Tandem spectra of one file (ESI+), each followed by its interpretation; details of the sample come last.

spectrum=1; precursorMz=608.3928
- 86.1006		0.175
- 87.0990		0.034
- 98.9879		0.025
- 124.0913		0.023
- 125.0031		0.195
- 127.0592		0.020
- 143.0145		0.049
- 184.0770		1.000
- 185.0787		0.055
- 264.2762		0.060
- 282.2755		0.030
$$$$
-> Tentatively the lipid PC 22:1;O (C30H58NO9P, [M+H]+). Elutes at 366 s.

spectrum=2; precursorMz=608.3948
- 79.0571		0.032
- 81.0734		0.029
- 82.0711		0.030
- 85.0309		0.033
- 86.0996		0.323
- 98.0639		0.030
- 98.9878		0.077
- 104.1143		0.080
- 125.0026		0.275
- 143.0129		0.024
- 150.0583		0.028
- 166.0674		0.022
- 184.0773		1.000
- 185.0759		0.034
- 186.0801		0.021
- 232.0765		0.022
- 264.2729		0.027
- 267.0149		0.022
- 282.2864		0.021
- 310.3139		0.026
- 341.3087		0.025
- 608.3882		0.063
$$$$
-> Tentatively the lipid PC 22:1;O (C30H58NO9P, [M+H]+). Elutes at 368 s.

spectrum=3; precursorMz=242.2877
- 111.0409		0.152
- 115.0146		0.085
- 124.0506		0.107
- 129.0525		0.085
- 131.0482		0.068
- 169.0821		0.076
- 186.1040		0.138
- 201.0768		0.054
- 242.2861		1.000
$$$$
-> Best ion formula, uncertain: C16H36N+. This scan alone may not settle the call. Elutes at 369 s.

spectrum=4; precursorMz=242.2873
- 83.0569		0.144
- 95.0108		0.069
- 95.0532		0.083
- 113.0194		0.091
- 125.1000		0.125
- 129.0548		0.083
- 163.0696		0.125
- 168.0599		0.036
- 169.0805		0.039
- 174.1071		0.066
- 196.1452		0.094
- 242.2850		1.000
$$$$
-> Best ion formula, uncertain: C16H36N+. This scan alone may not settle the call. Elutes at 377 s.

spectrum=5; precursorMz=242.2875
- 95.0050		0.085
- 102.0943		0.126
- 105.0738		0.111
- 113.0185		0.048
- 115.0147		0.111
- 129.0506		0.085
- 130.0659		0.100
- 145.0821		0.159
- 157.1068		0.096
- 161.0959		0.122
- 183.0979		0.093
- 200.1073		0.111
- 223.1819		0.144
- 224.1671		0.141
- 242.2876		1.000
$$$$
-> Best ion formula, uncertain: C16H36N+. This scan alone may not settle the call. Elutes at 380 s.

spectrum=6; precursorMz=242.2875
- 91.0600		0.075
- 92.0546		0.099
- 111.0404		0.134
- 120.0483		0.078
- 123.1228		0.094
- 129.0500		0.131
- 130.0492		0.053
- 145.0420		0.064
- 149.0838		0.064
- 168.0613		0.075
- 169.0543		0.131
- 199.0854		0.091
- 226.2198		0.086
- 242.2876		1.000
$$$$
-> Best ion formula, uncertain: C16H36N+. This scan alone may not settle the call. Elutes at 384 s.

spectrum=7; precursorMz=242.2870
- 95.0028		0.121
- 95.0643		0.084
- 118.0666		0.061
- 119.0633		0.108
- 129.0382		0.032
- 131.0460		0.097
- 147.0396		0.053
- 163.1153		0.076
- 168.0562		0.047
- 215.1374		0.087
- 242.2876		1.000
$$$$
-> Best ion formula, uncertain: C16H36N+. This scan alone may not settle the call. Elutes at 388 s.

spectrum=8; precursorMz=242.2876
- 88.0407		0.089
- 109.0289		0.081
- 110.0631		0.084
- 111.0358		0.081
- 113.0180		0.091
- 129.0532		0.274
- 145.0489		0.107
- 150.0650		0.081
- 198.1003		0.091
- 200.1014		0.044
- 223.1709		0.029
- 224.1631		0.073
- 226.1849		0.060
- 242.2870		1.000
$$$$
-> Best ion formula, uncertain: C16H36N+. This scan alone may not settle the call. Elutes at 392 s.

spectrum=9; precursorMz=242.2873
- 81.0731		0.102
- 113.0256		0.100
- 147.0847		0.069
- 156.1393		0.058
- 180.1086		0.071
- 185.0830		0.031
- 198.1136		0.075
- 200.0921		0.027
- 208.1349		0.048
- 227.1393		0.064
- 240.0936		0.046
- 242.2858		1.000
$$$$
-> Best ion formula, uncertain: C16H36N+. This scan alone may not settle the call. Elutes at 398 s.

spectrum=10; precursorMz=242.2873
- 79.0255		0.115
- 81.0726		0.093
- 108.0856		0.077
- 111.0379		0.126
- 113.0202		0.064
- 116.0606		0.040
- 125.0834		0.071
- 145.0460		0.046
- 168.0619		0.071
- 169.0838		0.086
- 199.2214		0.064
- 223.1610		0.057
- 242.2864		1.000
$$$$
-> Best ion formula, uncertain: C16H36N+. This scan alone may not settle the call. Elutes at 399 s.

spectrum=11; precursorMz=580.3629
- 82.0773		0.032
- 86.0999		0.254
- 87.1056		0.039
- 98.9906		0.034
- 104.1106		0.056
- 123.0817		0.032
- 125.0026		0.180
- 125.0313		0.032
- 126.0069		0.034
- 143.0110		0.028
- 184.0329		0.040
- 184.0765		1.000
- 185.0739		0.042
- 229.0767		0.032
- 277.1019		0.031
- 282.2803		0.114 (C18H36NO+)
- 283.2944		0.041
- 367.3808		0.041
- 441.3297		0.044 (C22H50O6P+ (loss of C6H5NO3))
- 577.5286		0.030
- 578.5851		0.043
- 580.3665		0.110 (C28H55NO9P+ (precursor))
$$$$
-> Likely formula C28H54NO9P ([M+H]+, ion C28H55NO9P+). Elutes at 401 s.

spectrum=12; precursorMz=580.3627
- 83.0915		0.043
- 85.0297		0.081 (C4H5O2+)
- 85.1042		0.029
- 86.0624		0.034
- 86.1014		0.383
- 87.1025		0.029
- 125.0043		0.332
- 133.0886		0.051
- 142.1225		0.029
- 157.1026		0.038
- 173.0963		0.032
- 184.0770		1.000
- 185.0818		0.075
- 264.2722		0.033
- 281.3018		0.033
- 282.2469		0.033
- 282.2825		0.137 (C18H36NO+)
- 310.3069		0.064
- 373.3619		0.034
- 439.2651		0.028
- 439.3380		0.048
- 578.5261		0.061
$$$$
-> Likely formula C28H54NO9P ([M+H]+, ion C28H55NO9P+). Elutes at 403 s.

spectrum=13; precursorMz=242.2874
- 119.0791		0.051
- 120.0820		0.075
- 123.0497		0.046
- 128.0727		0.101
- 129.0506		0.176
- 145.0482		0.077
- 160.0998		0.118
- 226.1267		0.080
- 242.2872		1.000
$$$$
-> Best ion formula, uncertain: C16H36N+. This scan alone may not settle the call. Elutes at 403 s.

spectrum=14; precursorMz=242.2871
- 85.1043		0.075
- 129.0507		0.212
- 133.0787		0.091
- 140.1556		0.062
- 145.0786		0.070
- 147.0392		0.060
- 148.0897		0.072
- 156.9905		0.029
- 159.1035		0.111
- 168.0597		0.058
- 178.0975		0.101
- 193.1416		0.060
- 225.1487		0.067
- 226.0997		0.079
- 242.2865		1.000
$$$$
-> Best ion formula, uncertain: C16H36N+. This scan alone may not settle the call. Elutes at 404 s.

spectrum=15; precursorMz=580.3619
- 81.0738		0.100
- 85.0328		0.077
- 86.0998		0.417
- 93.0727		0.034
- 98.9879		0.113
- 104.1102		0.175
- 125.0061		0.483
- 130.9819		0.036
- 137.1095		0.046
- 143.0132		0.078
- 162.0651		0.030
- 184.0757		1.000
- 185.0693		0.031
- 198.1452		0.030
- 223.1882		0.034
- 244.0034		0.041 (C8H7NO6P+)
- 282.2884		0.083
- 283.2767		0.045
- 310.3208		0.096
- 341.3048		0.036
- 537.5482		0.031
- 577.3430		0.032
$$$$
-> Probably PC 20:1;O, C28H54NO9P, as [M+H]+. This scan alone may not settle the call. Elutes at 405 s.

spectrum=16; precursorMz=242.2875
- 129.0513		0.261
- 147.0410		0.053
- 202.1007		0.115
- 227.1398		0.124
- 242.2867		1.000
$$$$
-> Best ion formula, uncertain: C16H36N+. This scan alone may not settle the call. Elutes at 406 s.

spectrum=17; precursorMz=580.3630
- 85.0305		0.032
- 86.1001		0.612
- 87.0451		0.043 (C4H7O2+)
- 95.0917		0.037
- 97.0815		0.036
- 102.0287		0.043
- 108.0901		0.037
- 109.1035		0.039
- 125.0027		0.211
- 151.1156		0.039
- 155.0204		0.037
- 167.1045		0.036
- 184.0766		1.000
- 185.0800		0.066
- 282.2445		0.048 (C17H32NO2+)
- 282.2818		0.178 (C18H36NO+)
- 294.2851		0.033
- 299.3106		0.036
- 310.3148		0.036
- 313.2822		0.041
- 354.3309		0.037
- 456.2820		0.056
$$$$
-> Likely formula C28H54NO9P ([M+H]+, ion C28H55NO9P+). This scan alone may not settle the call. Elutes at 406 s.

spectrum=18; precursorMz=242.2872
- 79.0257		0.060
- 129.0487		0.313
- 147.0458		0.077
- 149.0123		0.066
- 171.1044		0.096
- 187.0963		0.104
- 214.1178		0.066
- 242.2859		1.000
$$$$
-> Best ion formula, uncertain: C16H36N+. This scan alone may not settle the call. Elutes at 411 s.

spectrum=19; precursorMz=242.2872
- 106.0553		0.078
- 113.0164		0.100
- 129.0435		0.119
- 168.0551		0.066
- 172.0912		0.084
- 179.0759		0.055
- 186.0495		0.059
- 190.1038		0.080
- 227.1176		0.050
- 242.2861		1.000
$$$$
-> Best ion formula, uncertain: C16H36N+. This scan alone may not settle the call. Elutes at 413 s.

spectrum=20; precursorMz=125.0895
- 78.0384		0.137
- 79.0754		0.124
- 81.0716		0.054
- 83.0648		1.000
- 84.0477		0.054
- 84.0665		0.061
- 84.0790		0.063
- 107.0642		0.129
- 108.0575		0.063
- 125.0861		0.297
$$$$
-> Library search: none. No formula scored well. Elutes at 416 s.

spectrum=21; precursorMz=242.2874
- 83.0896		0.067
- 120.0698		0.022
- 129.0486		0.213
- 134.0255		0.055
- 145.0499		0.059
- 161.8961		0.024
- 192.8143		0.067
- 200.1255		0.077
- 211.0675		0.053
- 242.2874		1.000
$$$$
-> Best ion formula, uncertain: C16H36N+. This scan alone may not settle the call. Elutes at 417 s.

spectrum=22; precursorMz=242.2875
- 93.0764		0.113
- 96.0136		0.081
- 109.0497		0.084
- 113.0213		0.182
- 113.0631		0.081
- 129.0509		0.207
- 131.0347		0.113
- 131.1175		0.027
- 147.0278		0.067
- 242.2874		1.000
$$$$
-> Best ion formula, uncertain: C16H36N+. This scan alone may not settle the call. Elutes at 418 s.

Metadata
Mass spectrometer: maXis
Study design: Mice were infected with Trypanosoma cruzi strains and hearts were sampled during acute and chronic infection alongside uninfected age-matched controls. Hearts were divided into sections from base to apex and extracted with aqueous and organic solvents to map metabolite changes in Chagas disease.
Sample metadata: run type: blank
Title: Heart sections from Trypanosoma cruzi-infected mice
